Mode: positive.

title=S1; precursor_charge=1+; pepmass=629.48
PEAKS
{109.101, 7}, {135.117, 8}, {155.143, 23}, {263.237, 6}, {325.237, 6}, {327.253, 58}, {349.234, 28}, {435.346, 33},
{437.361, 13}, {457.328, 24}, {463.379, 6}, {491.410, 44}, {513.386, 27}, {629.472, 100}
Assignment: By mass alone: 135.117 C10H15+, 109.101 C8H13+. Formula: undetermined. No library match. Observed at 8.9 min.

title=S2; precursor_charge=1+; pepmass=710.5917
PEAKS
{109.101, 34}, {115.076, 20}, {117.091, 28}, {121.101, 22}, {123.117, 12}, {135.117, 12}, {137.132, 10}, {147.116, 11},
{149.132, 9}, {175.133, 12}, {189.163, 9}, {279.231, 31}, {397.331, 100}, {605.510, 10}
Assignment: By mass alone: 149.132 C11H17+, 147.116 C11H15+, 137.132 C10H17+, 135.117 C10H15+, 123.117 C9H15+, 121.101 C9H13+, 117.091 C6H13O2+, 115.076 C6H11O2+, 109.101 C8H13+. Formula: undetermined. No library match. Observed at 8.9 min.

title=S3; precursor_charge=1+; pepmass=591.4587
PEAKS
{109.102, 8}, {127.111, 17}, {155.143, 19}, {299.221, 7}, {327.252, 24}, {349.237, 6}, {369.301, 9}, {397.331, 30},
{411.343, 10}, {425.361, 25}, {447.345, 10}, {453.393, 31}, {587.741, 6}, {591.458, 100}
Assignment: By mass alone: 155.143 C10H19O+, 109.102 C8H13+. Formula: undetermined. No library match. Observed at 8.9 min.

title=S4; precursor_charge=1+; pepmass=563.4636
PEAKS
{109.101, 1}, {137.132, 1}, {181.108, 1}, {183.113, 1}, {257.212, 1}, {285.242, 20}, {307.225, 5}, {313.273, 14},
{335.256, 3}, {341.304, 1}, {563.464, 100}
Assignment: By mass alone: 109.101 C8H13+. Formula: undetermined. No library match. Observed at 9.0 min.

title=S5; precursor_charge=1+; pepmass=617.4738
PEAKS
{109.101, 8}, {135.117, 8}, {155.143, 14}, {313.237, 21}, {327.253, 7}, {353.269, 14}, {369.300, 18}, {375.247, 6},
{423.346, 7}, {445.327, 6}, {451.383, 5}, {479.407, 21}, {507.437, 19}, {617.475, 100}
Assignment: By mass alone: 155.143 C10H19O+, 135.117 C10H15+, 109.101 C8H13+. Formula: undetermined. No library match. Observed at 9.0 min.

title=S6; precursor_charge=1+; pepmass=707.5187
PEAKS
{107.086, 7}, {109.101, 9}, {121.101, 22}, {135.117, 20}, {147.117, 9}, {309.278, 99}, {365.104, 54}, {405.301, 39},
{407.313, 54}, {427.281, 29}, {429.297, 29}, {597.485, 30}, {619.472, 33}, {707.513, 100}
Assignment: By mass alone: 147.117 C11H15+, 135.117 C10H15+, 121.101 C9H13+, 109.101 C8H13+, 107.086 C8H11+. Formula: undetermined. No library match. Observed at 9.0 min.

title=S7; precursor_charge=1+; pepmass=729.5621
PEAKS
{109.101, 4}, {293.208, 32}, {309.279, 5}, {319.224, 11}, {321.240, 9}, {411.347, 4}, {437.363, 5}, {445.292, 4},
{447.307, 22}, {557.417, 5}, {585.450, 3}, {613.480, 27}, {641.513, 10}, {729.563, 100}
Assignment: By mass alone: 109.101 C8H13+. Formula: undetermined. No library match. Observed at 9.0 min.

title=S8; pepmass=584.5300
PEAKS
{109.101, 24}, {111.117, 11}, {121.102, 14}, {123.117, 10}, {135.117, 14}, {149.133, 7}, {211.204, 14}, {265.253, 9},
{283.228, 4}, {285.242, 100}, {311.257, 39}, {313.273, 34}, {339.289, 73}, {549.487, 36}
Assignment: By mass alone: 149.133 C11H17+, 135.117 C10H15+, 123.117 C9H15+, 121.102 C9H13+, 111.117 C8H15+, 109.101 C8H13+. Formula: undetermined. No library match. Observed at 9.0 min.

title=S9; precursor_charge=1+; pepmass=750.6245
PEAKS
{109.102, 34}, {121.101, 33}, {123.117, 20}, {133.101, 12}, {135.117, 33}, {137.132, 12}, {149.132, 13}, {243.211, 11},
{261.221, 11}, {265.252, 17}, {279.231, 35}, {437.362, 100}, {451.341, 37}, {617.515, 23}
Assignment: By mass alone: 149.132 C11H17+, 137.132 C10H17+, 135.117 C10H15+, 133.101 C10H13+, 123.117 C9H15+, 121.101 C9H13+, 109.102 C8H13+. Formula: undetermined. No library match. Observed at 9.1 min.

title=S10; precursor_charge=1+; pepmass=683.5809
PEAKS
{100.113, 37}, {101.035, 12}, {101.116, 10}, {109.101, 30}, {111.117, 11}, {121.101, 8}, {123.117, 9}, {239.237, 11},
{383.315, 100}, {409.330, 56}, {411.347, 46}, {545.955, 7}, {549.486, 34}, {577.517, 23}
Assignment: By mass alone: 123.117 C9H15+, 121.101 C9H13+, 111.117 C8H15+, 109.101 C8H13+, 101.035 C3H5N2O2+, 100.113 C6H14N+. Formula: undetermined. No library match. Observed at 9.1 min.

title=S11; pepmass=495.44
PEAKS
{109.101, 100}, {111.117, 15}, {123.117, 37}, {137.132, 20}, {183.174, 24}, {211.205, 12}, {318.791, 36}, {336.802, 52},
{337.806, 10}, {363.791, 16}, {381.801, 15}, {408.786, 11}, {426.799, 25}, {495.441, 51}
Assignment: By mass alone: 137.132 C10H17+, 123.117 C9H15+, 111.117 C8H15+, 109.101 C8H13+. Formula: undetermined. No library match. Observed at 9.2 min.

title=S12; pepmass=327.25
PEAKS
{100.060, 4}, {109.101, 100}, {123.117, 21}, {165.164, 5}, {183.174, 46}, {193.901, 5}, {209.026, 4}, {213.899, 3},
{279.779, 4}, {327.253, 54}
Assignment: By mass alone: 123.117 C9H15+, 109.101 C8H13+. Formula: undetermined. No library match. Observed at 9.2 min.

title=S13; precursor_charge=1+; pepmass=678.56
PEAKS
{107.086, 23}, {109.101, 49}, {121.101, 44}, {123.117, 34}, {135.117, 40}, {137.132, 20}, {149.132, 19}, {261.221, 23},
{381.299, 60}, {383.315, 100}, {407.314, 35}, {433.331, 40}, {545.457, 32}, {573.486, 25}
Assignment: By mass alone: 149.132 C11H17+, 137.132 C10H17+, 135.117 C10H15+, 123.117 C9H15+, 121.101 C9H13+, 109.101 C8H13+, 107.086 C8H11+. Formula: undetermined. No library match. Observed at 9.2 min.

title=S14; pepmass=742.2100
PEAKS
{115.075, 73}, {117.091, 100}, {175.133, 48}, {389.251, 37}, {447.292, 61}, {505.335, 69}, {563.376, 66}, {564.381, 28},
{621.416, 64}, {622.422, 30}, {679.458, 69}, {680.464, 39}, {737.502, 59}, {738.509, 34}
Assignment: By mass alone: 117.091 C6H13O2+, 115.075 C6H11O2+. Formula: undetermined. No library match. Observed at 9.3 min.

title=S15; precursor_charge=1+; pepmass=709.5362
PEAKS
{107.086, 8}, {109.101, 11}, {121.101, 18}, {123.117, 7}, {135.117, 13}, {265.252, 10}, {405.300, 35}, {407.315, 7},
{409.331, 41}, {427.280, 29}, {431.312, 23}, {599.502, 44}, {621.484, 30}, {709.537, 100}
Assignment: By mass alone: 135.117 C10H15+, 123.117 C9H15+, 121.101 C9H13+, 109.101 C8H13+, 107.086 C8H11+. Formula: undetermined. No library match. Observed at 9.3 min.

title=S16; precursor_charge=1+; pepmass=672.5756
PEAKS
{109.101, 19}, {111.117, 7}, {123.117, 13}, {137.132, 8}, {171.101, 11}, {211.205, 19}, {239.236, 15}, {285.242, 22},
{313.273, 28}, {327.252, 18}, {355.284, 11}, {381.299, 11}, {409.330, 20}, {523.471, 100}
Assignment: By mass alone: 171.101 C9H15O3+, 137.132 C10H17+, 123.117 C9H15+, 111.117 C8H15+, 109.101 C8H13+. Formula: undetermined. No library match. Observed at 9.3 min.

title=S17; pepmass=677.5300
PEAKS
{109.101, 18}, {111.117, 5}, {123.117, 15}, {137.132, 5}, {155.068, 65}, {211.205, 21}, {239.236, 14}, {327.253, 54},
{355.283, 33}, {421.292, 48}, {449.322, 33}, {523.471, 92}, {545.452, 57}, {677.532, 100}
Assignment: By mass alone: 137.132 C10H17+, 123.117 C9H15+, 111.117 C8H15+, 109.101 C8H13+. Formula: undetermined. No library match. Observed at 9.3 min.

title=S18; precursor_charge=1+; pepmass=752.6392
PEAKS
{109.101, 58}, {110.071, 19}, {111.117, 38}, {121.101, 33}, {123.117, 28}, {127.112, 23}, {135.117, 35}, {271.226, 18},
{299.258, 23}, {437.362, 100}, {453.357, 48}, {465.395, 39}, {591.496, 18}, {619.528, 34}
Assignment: By mass alone: 135.117 C10H15+, 127.112 C8H15O+, 123.117 C9H15+, 121.101 C9H13+, 111.117 C8H15+, 110.071 C5H8N3+, 109.101 C8H13+. Possible markers: 110.071 (histidine immonium). Formula: undetermined. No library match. Observed at 9.3 min.

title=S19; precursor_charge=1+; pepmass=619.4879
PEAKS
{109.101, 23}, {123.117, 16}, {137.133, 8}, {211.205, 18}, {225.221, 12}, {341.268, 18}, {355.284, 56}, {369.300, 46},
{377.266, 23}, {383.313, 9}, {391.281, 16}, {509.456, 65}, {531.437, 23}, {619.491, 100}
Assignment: By mass alone: 137.133 C10H17+, 123.117 C9H15+, 109.101 C8H13+. Formula: undetermined. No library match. Observed at 9.4 min.

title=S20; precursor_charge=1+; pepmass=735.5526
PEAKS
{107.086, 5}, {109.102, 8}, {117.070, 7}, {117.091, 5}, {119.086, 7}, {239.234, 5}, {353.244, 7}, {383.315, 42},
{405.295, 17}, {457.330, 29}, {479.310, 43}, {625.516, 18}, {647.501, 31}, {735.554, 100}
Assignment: By mass alone: 119.086 C9H11+, 117.091 C6H13O2+, 117.070 C9H9+, 109.102 C8H13+, 107.086 C8H11+. Formula: undetermined. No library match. Observed at 9.4 min.

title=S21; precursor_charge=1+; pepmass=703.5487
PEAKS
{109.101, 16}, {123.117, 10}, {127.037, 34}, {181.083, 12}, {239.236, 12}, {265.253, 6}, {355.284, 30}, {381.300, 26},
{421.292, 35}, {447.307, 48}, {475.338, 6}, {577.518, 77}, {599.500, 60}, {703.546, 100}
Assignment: By mass alone: 123.117 C9H15+, 109.101 C8H13+. Formula: undetermined. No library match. Observed at 9.4 min.

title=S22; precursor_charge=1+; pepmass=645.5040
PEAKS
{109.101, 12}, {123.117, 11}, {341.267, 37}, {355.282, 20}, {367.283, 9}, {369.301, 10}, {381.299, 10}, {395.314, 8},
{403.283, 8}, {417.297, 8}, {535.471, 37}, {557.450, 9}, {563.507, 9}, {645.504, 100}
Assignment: By mass alone: 123.117 C9H15+, 109.101 C8H13+. Formula: undetermined. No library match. Observed at 9.4 min.

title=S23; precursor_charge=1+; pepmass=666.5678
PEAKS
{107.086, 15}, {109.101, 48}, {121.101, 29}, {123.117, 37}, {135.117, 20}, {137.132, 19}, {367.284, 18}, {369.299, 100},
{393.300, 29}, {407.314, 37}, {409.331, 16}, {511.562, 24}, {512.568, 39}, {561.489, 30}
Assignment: By mass alone: 137.132 C10H17+, 135.117 C10H15+, 123.117 C9H15+, 121.101 C9H13+, 109.101 C8H13+, 107.086 C8H11+. Formula: undetermined. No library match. Observed at 9.5 min.

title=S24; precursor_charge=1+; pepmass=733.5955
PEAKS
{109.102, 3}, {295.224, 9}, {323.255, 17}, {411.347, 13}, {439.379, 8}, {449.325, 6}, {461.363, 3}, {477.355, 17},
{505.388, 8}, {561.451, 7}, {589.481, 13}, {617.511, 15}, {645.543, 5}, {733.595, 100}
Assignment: By mass alone: 109.102 C8H13+. Formula: undetermined. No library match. Observed at 9.5 min.

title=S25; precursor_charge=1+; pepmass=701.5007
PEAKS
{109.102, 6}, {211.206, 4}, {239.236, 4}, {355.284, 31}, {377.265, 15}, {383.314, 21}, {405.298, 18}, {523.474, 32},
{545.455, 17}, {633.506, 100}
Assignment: By mass alone: 109.102 C8H13+. Formula: undetermined. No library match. Observed at 9.6 min.

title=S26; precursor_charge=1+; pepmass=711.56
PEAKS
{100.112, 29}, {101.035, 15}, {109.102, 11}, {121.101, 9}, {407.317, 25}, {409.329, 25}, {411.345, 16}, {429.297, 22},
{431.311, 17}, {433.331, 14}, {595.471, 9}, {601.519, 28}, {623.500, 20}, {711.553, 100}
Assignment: By mass alone: 121.101 C9H13+, 109.102 C8H13+, 101.035 C3H5N2O2+, 100.112 C6H14N+. Formula: undetermined. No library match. Observed at 9.6 min.

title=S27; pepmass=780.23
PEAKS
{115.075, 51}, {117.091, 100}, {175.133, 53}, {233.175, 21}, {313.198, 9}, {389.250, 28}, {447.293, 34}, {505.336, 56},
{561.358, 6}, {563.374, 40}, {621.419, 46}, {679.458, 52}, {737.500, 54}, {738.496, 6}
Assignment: By mass alone: 117.091 C6H13O2+, 115.075 C6H11O2+. Formula: undetermined. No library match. Observed at 9.6 min.

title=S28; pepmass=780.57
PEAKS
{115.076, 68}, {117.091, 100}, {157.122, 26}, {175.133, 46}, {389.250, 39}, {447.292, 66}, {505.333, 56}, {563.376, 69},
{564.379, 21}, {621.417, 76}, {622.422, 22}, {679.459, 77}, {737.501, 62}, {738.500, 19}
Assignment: By mass alone: 157.122 C9H17O2+, 117.091 C6H13O2+, 115.076 C6H11O2+. Formula: undetermined. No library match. Observed at 9.7 min.

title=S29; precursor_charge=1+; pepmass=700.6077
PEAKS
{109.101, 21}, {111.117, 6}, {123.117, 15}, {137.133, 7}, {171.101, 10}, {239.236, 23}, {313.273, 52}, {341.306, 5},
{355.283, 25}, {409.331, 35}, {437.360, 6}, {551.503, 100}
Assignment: By mass alone: 137.133 C10H17+, 123.117 C9H15+, 111.117 C8H15+, 109.101 C8H13+. Formula: undetermined. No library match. Observed at 9.8 min.

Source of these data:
Listed for the study as a whole: Homo sapiens, Felis catus
MS platform: qExactive
Study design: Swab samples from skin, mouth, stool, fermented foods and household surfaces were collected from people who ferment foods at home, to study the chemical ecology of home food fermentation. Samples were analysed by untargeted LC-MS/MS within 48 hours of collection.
Extract: 70% methanol swab extract
Method: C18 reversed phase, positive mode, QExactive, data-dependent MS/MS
Title: Fermentation Festival Samples GNPS
MassIVE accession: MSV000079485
